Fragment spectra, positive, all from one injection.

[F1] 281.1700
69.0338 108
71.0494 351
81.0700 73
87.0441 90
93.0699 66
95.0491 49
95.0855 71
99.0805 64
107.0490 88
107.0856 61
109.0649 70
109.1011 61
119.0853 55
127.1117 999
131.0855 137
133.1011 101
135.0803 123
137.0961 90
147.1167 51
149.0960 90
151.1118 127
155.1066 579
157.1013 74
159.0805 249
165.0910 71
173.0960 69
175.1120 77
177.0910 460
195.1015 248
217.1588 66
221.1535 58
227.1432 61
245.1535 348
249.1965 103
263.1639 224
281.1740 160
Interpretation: Ion formula probably C14H26NaO4+. The call may need more than this one scan. Estimated probability 0.52. tR 170 s.
Peak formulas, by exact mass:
- 69.0338: C4H5O+
- 71.0494: C4H7O+
- 81.0700: C6H9+
- 87.0441: C4H7O2+
- 93.0699: C7H9+
- 95.0491: C6H7O+
- 95.0855: C7H11+
- 99.0805: C6H11O+
- 107.0490: C7H7O+
- 107.0856: C8H11+
- 109.0649: C7H9O+
- 109.1011: C8H13+
- 119.0853: C9H11+
- 127.1117: C8H15O+
- 131.0855: C10H11+
- 133.1011: C10H13+
- 135.0803: C9H11O+
- 137.0961: C9H13O+
- 147.1167: C11H15+
- 149.0960: C10H13O+
- 151.1118: C10H15O+
- 155.1066: C9H15O2+
- 157.1013: C12H13+
- 175.1120: C12H15O+
- 221.1535: C14H21O2+
- 281.1740: C14H26NaO4+ (precursor)

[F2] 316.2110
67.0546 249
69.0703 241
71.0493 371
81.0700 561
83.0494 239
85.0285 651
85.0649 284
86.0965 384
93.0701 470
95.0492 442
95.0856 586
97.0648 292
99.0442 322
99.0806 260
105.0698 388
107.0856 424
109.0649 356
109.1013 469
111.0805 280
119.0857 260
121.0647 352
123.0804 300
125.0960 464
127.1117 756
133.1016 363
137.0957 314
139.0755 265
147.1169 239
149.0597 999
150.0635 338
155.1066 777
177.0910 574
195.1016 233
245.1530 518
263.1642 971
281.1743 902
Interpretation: Ion formula probably C16H30NO5+. Estimated probability 0.78. tR 173 s.
Peak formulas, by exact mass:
- 67.0546: C5H7+
- 69.0703: C5H9+
- 71.0493: C4H7O+
- 81.0700: C6H9+
- 83.0494: C5H7O+
- 85.0285: C4H5O2+
- 85.0649: C5H9O+
- 93.0701: C7H9+
- 95.0492: C6H7O+
- 95.0856: C7H11+
- 97.0648: C6H9O+
- 99.0442: C5H7O2+
- 99.0806: C6H11O+
- 105.0698: C8H9+
- 107.0856: C8H11+
- 109.0649: C7H9O+
- 109.1013: C8H13+
- 111.0805: C7H11O+
- 119.0857: C9H11+
- 121.0647: C8H9O+
- 123.0804: C8H11O+
- 125.0960: C8H13O+
- 127.1117: C8H15O+
- 133.1016: C10H13+
- 137.0957: C9H13O+
- 139.0755: C8H11O2+
- 147.1169: C11H15+
- 149.0597: C9H9O2+
- 155.1066: C9H15O2+
- 245.1530: C16H21O2+
- 263.1642: C16H23O3+
- 281.1743: C16H25O4+

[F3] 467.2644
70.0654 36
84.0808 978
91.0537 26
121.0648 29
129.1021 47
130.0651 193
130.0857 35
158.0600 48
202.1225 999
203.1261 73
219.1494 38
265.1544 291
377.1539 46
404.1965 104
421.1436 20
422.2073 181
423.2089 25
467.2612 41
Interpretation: Ion formula probably C26H35N4O4+. Estimated probability 0.83. tR 174 s.
Peak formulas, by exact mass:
- 84.0808: C5H10N+
- 129.1021: C6H13N2O+
- 130.0651: C9H8N+
- 158.0600: C10H8NO+
- 202.1225: C13H16NO+
- 265.1544: C14H21N2O3+
- 404.1965: C24H26N3O3+
- 422.2073: C24H28N3O4+
- 467.2612: C26H35N4O4+ (precursor)

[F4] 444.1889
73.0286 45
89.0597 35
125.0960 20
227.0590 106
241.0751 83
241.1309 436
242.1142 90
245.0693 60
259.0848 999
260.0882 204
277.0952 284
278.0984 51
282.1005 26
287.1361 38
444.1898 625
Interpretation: Ion formula probably C24H27N3NaO4+. Estimated probability 0.64. tR 175 s.
Peak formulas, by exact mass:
- 73.0286: C3H5O2+
- 241.0751: C17H9N2+
- 241.1309: C13H18N2NaO+
- 245.0693: C14H10N2NaO+
- 259.0848: C15H12N2NaO+
- 277.0952: C15H14N2NaO2+
- 444.1898: C24H27N3NaO4+ (precursor)

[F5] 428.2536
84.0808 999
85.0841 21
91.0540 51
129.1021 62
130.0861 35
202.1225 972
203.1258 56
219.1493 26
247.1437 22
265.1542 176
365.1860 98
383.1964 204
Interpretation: Ion formula probably C24H34N3O4+. Estimated probability 0.79. tR 175 s.
Peak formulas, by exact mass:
- 84.0808: C5H10N+
- 91.0540: C7H7+
- 129.1021: C6H13N2O+
- 202.1225: C13H16NO+
- 265.1542: C14H21N2O3+
- 365.1860: C22H25N2O3+
- 383.1964: C22H27N2O4+

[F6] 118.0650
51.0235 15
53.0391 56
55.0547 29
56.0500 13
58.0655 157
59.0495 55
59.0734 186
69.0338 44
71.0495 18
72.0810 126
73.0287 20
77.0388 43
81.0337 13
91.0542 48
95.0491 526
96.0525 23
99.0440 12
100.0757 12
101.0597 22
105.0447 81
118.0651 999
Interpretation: Ion formula C8H8N+; adduct and structure open. tR 178 s.

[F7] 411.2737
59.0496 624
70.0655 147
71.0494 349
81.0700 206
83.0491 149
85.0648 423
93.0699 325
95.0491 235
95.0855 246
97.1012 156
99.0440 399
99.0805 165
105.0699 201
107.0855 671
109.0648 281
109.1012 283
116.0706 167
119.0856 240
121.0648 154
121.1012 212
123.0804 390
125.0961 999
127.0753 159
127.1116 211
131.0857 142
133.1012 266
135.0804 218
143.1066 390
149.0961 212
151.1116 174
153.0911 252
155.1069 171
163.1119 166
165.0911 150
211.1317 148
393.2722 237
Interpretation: Fragments with one fitting formula: 155.1069 C9H15O2+, 133.1012 C10H13+, 131.0857 C10H11+, 121.1012 C9H13+, 119.0856 C9H11+, 116.0706 C5H10NO2+, 109.1012 C8H13+, 107.0855 C8H11+, 105.0699 C8H9+, 97.1012 C7H13+, 95.0855 C7H11+, 93.0699 C7H9+, 81.0700 C6H9+, 71.0494 C4H7O+, 70.0655 C4H8N+, 59.0496 C3H7O+. No confident formula. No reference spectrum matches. tR 180 s.

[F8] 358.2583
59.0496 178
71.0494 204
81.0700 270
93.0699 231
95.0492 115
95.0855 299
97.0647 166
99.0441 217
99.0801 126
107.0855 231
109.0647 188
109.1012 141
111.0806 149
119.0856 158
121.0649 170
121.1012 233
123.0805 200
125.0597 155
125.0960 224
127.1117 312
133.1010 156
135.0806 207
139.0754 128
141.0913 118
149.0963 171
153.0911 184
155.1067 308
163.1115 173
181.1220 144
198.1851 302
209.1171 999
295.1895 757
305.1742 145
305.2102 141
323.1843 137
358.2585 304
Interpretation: Ion formula probably C19H36NO5+. Estimated probability 0.64. tR 172 s.
Peak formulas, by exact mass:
- 59.0496: C3H7O+
- 71.0494: C4H7O+
- 81.0700: C6H9+
- 93.0699: C7H9+
- 95.0492: C6H7O+
- 95.0855: C7H11+
- 97.0647: C6H9O+
- 99.0441: C5H7O2+
- 99.0801: C6H11O+
- 107.0855: C8H11+
- 109.0647: C7H9O+
- 109.1012: C8H13+
- 111.0806: C7H11O+
- 119.0856: C9H11+
- 121.0649: C8H9O+
- 121.1012: C9H13+
- 123.0805: C8H11O+
- 125.0597: C7H9O2+
- 125.0960: C8H13O+
- 127.1117: C8H15O+
- 133.1010: C10H13+
- 135.0806: C9H11O+
- 139.0754: C8H11O2+
- 141.0913: C8H13O2+
- 149.0963: C10H13O+
- 153.0911: C9H13O2+
- 155.1067: C9H15O2+
- 163.1115: C11H15O+
- 181.1220: C11H17O2+
- 198.1851: C12H24NO+
- 295.1895: C17H27O4+
- 305.2102: C19H29O3+
- 358.2585: C19H36NO5+ (precursor)

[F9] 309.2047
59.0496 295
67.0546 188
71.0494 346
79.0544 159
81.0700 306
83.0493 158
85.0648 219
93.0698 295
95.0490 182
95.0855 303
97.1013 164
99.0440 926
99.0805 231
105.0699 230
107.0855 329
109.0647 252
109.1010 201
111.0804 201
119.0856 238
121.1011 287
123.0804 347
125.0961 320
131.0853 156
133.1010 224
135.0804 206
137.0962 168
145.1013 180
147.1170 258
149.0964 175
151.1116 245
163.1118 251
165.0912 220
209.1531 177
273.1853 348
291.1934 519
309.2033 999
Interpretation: Mass differences fit H2O to 291.1934. Fragments with one fitting formula: 149.0964 C10H13O+, 147.1170 C11H15+, 145.1013 C11H13+, 133.1010 C10H13+, 131.0853 C10H11+, 121.1011 C9H13+, 119.0856 C9H11+, 109.1010 C8H13+, 107.0855 C8H11+, 105.0699 C8H9+, 97.1013 C7H13+, 95.0855 C7H11+, 93.0698 C7H9+, 83.0493 C5H7O+, 81.0700 C6H9+, 79.0544 C6H7+, 71.0494 C4H7O+, 67.0546 C5H7+, 59.0496 C3H7O+. No confident formula. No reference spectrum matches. tR 179 s.

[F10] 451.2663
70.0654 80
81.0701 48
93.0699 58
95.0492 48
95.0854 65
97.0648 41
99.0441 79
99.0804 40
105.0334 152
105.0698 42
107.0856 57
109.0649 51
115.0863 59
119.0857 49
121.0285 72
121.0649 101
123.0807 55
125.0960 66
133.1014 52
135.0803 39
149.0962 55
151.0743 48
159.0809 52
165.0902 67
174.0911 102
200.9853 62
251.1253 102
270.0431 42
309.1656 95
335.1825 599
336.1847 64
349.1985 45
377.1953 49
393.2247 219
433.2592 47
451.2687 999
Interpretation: Fragments with one fitting formula: 149.0962 C10H13O+, 133.1014 C10H13+, 123.0807 C8H11O+, 119.0857 C9H11+, 115.0863 C5H11N2O+, 107.0856 C8H11+, 105.0698 C8H9+, 95.0854 C7H11+, 93.0699 C7H9+, 81.0701 C6H9+, 70.0654 C4H8N+. Formula candidates: C21H35N6O5+, score 0.33. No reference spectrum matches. tR 180 s.

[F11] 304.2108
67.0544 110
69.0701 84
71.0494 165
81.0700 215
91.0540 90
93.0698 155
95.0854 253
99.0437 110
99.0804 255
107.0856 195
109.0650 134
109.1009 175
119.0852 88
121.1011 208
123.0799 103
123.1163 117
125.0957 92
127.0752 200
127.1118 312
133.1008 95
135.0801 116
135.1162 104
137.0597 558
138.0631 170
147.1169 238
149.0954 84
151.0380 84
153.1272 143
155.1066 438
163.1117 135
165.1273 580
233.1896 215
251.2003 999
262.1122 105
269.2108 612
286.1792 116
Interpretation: Ion formula probably C15H30NO5+. This scan alone may not settle the call. Estimated probability 0.70. tR 178 s.
Peak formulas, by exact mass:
- 67.0544: C5H7+
- 69.0701: C5H9+
- 71.0494: C4H7O+
- 81.0700: C6H9+
- 91.0540: C7H7+
- 93.0698: C7H9+
- 95.0854: C7H11+
- 99.0437: C5H7O2+
- 99.0804: C6H11O+
- 107.0856: C8H11+
- 109.0650: C7H9O+
- 109.1009: C8H13+
- 119.0852: C9H11+
- 121.1011: C9H13+
- 123.0799: C8H11O+
- 123.1163: C9H15+
- 125.0957: C8H13O+
- 127.0752: C7H11O2+
- 127.1118: C8H15O+
- 133.1008: C10H13+
- 135.0801: C9H11O+
- 135.1162: C10H15+
- 137.0597: C8H9O2+
- 147.1169: C11H15+
- 149.0954: C10H13O+
- 151.0380: C8H7O3+
- 153.1272: C10H17O+
- 155.1066: C9H15O2+
- 163.1117: C11H15O+
- 165.1273: C11H17O+

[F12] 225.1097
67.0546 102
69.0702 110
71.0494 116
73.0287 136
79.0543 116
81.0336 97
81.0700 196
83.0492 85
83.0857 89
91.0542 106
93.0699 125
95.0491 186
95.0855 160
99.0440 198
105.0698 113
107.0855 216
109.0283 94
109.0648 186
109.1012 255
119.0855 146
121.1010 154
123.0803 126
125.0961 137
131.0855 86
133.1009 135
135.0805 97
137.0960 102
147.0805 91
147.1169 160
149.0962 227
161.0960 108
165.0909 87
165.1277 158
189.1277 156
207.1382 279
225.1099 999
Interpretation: Ion formula probably C10H18NaO4+. Estimated probability 0.75. tR 176 s.
Peak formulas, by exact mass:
- 67.0546: C5H7+
- 69.0702: C5H9+
- 71.0494: C4H7O+
- 73.0287: C3H5O2+
- 79.0543: C6H7+
- 81.0336: C5H5O+
- 81.0700: C6H9+
- 83.0492: C5H7O+
- 83.0857: C6H11+
- 91.0542: C7H7+
- 93.0699: C7H9+
- 95.0491: C6H7O+
- 95.0855: C7H11+
- 99.0440: C5H7O2+
- 105.0698: C8H9+
- 107.0855: C8H11+
- 109.0283: C6H5O2+
- 109.0648: C7H9O+
- 109.1012: C8H13+
- 119.0855: C9H11+
- 121.1010: C9H13+
- 123.0803: C8H11O+
- 125.0961: C8H13O+
- 131.0855: C10H11+
- 133.1009: C10H13+
- 135.0805: C9H11O+
- 137.0960: C9H13O+
- 147.0805: C10H11O+
- 149.0962: C10H13O+
- 165.0909: C10H13O2+
- 225.1099: C10H18NaO4+ (precursor)

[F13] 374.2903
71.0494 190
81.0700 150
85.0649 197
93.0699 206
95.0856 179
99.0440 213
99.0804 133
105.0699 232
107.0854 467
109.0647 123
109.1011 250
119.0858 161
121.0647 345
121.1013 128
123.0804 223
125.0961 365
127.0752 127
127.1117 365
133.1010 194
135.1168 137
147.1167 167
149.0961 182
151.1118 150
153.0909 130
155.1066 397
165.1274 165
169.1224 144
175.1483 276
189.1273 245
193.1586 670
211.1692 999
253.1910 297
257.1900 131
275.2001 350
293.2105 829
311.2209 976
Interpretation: Ion formula probably C20H40NO5+. This scan alone may not settle the call. Estimated probability 0.88. tR 170 s.
Peak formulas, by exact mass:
- 71.0494: C4H7O+
- 81.0700: C6H9+
- 85.0649: C5H9O+
- 93.0699: C7H9+
- 95.0856: C7H11+
- 99.0440: C5H7O2+
- 99.0804: C6H11O+
- 105.0699: C8H9+
- 107.0854: C8H11+
- 109.0647: C7H9O+
- 109.1011: C8H13+
- 119.0858: C9H11+
- 121.0647: C8H9O+
- 121.1013: C9H13+
- 123.0804: C8H11O+
- 125.0961: C8H13O+
- 127.0752: C7H11O2+
- 127.1117: C8H15O+
- 133.1010: C10H13+
- 135.1168: C10H15+
- 147.1167: C11H15+
- 149.0961: C10H13O+
- 151.1118: C10H15O+
- 153.0909: C9H13O2+
- 155.1066: C9H15O2+
- 165.1274: C11H17O+
- 169.1224: C10H17O2+
- 175.1483: C13H19+
- 189.1273: C13H17O+
- 193.1586: C13H21O+
- 211.1692: C13H23O2+
- 257.1900: C18H25O+
- 275.2001: C18H27O2+
- 293.2105: C18H29O3+
- 311.2209: C18H31O4+

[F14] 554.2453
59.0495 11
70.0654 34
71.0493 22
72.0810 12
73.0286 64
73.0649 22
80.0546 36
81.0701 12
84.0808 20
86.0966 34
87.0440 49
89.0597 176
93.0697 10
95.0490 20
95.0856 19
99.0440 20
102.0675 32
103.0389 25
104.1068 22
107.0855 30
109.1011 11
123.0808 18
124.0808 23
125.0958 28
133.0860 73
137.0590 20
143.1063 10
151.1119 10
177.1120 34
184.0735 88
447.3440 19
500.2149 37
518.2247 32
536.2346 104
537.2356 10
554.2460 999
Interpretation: Mass differences fit H2O to 536.2346, 2 H2O to 518.2247, 3 H2O to 500.2149. Fragments with one fitting formula: 151.1119 C10H15O+, 133.0860 C6H13O3+, 123.0808 C8H11O+, 109.1011 C8H13+, 107.0855 C8H11+, 104.1068 C5H14NO+, 103.0389 C4H7O3+, 95.0856 C7H11+, 93.0697 C7H9+, 89.0597 C4H9O2+, 87.0440 C4H7O2+, 86.0966 C5H12N+, 84.0808 C5H10N+, 81.0701 C6H9+, 73.0649 C4H9O+, 73.0286 C3H5O2+, 72.0810 C4H10N+, 71.0493 C4H7O+, 70.0654 C4H8N+, 59.0495 C3H7O+. No confident formula. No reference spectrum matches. tR 174 s.

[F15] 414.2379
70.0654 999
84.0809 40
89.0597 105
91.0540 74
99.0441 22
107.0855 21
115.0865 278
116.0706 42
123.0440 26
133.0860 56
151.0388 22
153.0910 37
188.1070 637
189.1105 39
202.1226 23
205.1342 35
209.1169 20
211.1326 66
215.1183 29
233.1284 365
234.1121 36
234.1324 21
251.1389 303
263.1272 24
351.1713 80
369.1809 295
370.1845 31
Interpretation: Mass differences fit C2H7N to 369.1809. Fragments with one fitting formula: 115.0865 C5H11N2O+, 91.0540 C7H7+, 89.0597 C4H9O2+, 70.0654 C4H8N+. Formula candidates: C23H32N3O4+, score 0.41. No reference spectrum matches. tR 169 s.

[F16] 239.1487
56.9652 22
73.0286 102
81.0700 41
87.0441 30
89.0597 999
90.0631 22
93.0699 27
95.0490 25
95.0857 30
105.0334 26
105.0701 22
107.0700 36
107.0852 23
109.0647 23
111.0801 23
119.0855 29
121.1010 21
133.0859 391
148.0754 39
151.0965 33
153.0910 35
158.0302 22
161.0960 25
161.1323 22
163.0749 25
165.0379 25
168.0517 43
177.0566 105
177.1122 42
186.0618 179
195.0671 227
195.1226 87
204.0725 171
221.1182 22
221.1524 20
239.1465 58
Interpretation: [M+H]+ of C10H22O6; a weak lead is pentaethylene glycol, OCCOCCOCCOCCOCCO or something close to it. Estimated probability 0.58. tR 171 s.
Peak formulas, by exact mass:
- 73.0286: C3H5O2+
- 81.0700: C6H9+
- 89.0597: C4H9O2+
- 133.0859: C6H13O3+
- 177.1122: C8H17O4+
- 195.1226: C8H19O5+
- 239.1465: C10H23O6+ (precursor)
Ranked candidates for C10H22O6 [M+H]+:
- pentaethylene glycol, OCCOCCOCCOCCOCCO (0.43)
- 2-[2-[1-[2-(2-hydroxyethoxy)ethoxy]ethoxy]ethoxy]ethanol, CC(OCCOCCO)OCCOCCO (0.03)
- other (0.54)

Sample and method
Source given for the study: environmental samples
Mass spectrometer: Q Exactive
Preparation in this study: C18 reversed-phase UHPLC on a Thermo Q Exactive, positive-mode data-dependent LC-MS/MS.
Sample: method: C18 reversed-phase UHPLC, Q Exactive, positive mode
Dataset: EMP 500 Metabolomics
Keywords: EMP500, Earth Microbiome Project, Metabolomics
